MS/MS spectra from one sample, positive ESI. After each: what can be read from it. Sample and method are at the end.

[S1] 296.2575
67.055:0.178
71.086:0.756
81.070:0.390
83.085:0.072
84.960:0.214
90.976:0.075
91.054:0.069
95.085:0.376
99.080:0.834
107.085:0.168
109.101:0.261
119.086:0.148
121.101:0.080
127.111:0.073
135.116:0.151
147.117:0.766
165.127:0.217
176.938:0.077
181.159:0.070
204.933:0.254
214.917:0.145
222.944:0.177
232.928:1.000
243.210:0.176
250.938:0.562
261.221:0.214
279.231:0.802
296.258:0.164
The ion is C18H34NO2+. (p = 0.99). Retention time: 365 s.

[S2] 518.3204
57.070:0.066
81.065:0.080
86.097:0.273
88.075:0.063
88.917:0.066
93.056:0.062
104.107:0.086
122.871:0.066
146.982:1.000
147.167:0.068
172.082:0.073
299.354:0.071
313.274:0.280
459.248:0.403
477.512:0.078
Assigned ions: 459.248 C21H41NaO7P+, 313.274 C19H37O3+, 146.982 C2H5NaO4P+. Likely the lipid LPC 16:0 (C24H50NO7P, [M+Na]+). (p = 0.78). Retention time: 369 s.

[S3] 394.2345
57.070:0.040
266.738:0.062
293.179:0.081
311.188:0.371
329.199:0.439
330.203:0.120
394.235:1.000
C23H33NNaO3+; most likely C23H33NO3 as [M+Na]+. No structure assigned. Another ion of the same compound would help confirm this. (p = 0.81). Retention time: 367 s.

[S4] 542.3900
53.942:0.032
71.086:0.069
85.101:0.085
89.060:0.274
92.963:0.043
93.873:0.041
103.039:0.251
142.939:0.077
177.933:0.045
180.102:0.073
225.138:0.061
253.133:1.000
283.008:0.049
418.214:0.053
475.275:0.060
Ion formula probably C26H56NO10+. This spectrum alone may not be enough to confirm it. Retention time: 375 s.

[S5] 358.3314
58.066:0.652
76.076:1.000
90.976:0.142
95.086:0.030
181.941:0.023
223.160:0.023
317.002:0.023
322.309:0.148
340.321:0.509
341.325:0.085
Tentatively 12-hydroxy-N-(2-hydroxypropyl)octadecanamide, CCCCCCC(O)CCCCCCCCCCC(=O)NCC(C)O or a related isomer (C21H43NO3, [M+H]+). Likely class: Fatty Acyls. (p = 0.54). Retention time: 376 s.
Candidates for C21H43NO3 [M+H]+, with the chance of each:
12-hydroxy-N-(2-hydroxypropyl)octadecanamide, CCCCCCC(O)CCCCCCCCCCC(=O)NCC(C)O (0.54)
12-hydroxy-N-(3-hydroxypropyl)octadecanamide, CCCCCCC(O)CCCCCCCCCCC(=O)NCCCO (0.06)
other (0.40)

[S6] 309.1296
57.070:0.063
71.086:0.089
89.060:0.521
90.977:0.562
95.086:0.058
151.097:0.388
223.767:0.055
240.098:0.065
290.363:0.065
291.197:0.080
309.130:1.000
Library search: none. Formula: undetermined. Low-mass fragments fit 151.097 C6H15O4+, 89.060 C4H9O2+, 71.086 C5H11+. Retention time: 368 s.

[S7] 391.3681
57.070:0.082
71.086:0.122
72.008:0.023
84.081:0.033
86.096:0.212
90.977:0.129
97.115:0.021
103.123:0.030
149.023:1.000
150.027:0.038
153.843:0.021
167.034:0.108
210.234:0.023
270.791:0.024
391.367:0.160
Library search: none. Formula: undetermined. Low-mass fragments fit 86.096 C5H12N+, 71.086 C5H11+, 57.070 C4H9+. Retention time: 372 s.

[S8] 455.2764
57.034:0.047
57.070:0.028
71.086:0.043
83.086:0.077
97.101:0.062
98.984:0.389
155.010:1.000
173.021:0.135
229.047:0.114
Main product ions: 173.021 C3H10O6P+, 155.010 C3H8O5P+, 98.984 H4O4P+. Tentatively the lipid LPG O-15:1 (C21H43O8P, [M+H]+). (p = 0.50). Retention time: 371 s.

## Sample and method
Sample origin: Homo sapiens
MS platform: Q Exactive
Preparation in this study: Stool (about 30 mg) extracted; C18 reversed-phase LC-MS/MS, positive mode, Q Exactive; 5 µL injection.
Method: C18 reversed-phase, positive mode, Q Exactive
Clinical group: inflammatory bowel disease
Material: feces
Study: SEED - Hyperbaric
